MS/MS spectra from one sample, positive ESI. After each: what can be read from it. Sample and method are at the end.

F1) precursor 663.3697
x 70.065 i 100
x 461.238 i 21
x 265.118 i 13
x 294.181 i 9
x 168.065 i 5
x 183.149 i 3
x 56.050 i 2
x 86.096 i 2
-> By mass alone: 168.065 C8H10NO3+, 70.065 C4H8N+. RT = 6.0 min

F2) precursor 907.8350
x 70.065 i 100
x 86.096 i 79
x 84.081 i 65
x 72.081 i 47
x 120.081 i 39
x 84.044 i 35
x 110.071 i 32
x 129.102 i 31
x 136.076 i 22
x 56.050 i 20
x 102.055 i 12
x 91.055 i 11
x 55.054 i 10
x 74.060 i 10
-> By mass alone: 86.096 C5H12N+, 84.081 C5H10N+, 70.065 C4H8N+. RT = 5.2 min

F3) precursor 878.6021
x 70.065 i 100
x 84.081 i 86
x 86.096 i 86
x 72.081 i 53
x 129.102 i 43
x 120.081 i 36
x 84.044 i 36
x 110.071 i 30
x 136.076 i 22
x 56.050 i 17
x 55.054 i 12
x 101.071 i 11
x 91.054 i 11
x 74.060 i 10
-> By mass alone: 86.096 C5H12N+, 84.081 C5H10N+, 70.065 C4H8N+. RT = 5.3 min

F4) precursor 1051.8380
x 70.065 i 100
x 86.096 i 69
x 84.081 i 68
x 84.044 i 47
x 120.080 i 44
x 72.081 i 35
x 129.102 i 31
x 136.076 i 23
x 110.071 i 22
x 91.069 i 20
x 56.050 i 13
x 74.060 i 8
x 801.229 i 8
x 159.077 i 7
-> By mass alone: 86.096 C5H12N+, 84.081 C5H10N+, 70.065 C4H8N+. RT = 5.2 min

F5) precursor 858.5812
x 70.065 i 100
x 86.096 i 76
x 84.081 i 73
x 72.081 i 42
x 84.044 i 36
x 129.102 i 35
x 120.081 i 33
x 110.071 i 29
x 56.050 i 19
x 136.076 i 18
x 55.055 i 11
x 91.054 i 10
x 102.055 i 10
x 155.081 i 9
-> By mass alone: 86.096 C5H12N+, 84.081 C5H10N+, 70.065 C4H8N+. RT = 5.3 min

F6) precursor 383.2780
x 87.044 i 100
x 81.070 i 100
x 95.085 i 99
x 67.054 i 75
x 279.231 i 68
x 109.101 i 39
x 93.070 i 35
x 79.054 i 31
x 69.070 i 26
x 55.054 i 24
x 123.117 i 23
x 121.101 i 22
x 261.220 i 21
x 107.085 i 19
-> C22H39O5+; most likely C22H38O5 as [M+H]+. No structure assigned. Likely class: Fatty Acyls. RT = 6.7 min

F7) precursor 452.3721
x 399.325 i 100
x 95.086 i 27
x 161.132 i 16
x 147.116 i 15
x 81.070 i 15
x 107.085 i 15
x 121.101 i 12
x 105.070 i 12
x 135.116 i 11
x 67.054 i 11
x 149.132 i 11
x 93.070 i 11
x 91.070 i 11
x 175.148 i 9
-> C27H50NO4+; most likely C27H46O4 as [M+NH4]+. No structure assigned. Likely class: Steroids and steroid derivatives. RT = 7.7 min.
Possible structures for C27H46O4 [M+NH4]+ (probability): 3beta,7beta-Dihydroxy-5beta-cholestan-26-oic acid, CC(CCCC(C)C1CCC2C3C(O)CC4CC(O)CCC4(C)C3CCC12C)C(=O)O (29%); 3beta,12alpha-Dihydroxy-5beta-cholestan-26-oic acid, CC(CCCC(C)C1CCC2C3CCC4CC(O)CCC4(C)C3CC(O)C12C)C(=O)O (10%); something else (61%)

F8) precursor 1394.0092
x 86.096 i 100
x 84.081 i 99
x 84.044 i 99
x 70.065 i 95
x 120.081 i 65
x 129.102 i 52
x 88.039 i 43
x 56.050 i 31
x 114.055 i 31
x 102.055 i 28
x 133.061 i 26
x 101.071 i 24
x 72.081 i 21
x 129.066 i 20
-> By mass alone: 86.096 C5H12N+, 84.081 C5H10N+, 84.044 C4H6NO+. RT = 5.2 min

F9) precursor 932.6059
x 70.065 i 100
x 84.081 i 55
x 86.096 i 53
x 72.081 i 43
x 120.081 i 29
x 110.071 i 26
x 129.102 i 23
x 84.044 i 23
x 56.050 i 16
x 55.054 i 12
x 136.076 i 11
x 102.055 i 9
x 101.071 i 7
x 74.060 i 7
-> By mass alone: 86.096 C5H12N+, 84.081 C5H10N+, 70.065 C4H8N+. RT = 5.2 min

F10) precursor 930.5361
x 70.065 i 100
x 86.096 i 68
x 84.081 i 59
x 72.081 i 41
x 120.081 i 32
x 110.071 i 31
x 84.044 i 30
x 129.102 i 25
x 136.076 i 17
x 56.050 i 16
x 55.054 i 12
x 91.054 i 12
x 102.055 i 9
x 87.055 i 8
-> By mass alone: 86.096 C5H12N+, 84.081 C5H10N+, 70.065 C4H8N+. RT = 5.1 min

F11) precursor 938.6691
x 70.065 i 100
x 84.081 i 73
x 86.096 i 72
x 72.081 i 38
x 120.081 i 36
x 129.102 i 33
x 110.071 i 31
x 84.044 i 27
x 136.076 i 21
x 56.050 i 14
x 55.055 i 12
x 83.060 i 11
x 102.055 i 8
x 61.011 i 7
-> By mass alone: 86.096 C5H12N+, 84.081 C5H10N+, 70.065 C4H8N+. RT = 5.3 min

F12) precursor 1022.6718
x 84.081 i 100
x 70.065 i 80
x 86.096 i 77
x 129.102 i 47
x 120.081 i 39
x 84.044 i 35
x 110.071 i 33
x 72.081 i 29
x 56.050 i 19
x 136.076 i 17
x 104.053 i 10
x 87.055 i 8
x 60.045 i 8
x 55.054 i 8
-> Tentative composition C52H92N7O13+. RT = 5.3 min

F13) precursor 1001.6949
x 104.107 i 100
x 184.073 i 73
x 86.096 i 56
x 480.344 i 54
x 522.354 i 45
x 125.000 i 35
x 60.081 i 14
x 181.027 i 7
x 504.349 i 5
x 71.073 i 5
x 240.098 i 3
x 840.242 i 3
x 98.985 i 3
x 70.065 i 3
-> By mass alone: 104.107 C5H14NO+, 86.096 C5H12N+, 60.081 C3H10N+. RT = 7.7 min

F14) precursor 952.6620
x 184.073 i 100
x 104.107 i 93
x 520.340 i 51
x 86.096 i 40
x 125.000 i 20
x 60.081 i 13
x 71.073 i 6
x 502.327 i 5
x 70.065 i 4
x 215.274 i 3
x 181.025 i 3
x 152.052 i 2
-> By mass alone: 104.107 C5H14NO+, 86.096 C5H12N+, 60.081 C3H10N+. RT = 7.3 min

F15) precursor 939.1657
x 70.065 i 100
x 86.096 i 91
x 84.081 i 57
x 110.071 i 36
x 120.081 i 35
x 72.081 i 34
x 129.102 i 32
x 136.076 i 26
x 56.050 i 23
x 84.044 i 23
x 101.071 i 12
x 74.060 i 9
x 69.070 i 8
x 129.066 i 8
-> By mass alone: 86.096 C5H12N+, 84.081 C5H10N+, 70.065 C4H8N+. RT = 5.4 min

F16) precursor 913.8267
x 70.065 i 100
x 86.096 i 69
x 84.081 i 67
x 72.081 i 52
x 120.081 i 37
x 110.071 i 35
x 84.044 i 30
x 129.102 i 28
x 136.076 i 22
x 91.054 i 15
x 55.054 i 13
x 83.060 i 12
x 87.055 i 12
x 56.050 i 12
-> By mass alone: 86.096 C5H12N+, 84.081 C5H10N+, 70.065 C4H8N+. RT = 5.2 min

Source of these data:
Species: Mus musculus
Instrument: Q Exactive
Material: cecum
Extract: 70% methanol
Study: BAAT knockout mouse metabolome
Accession: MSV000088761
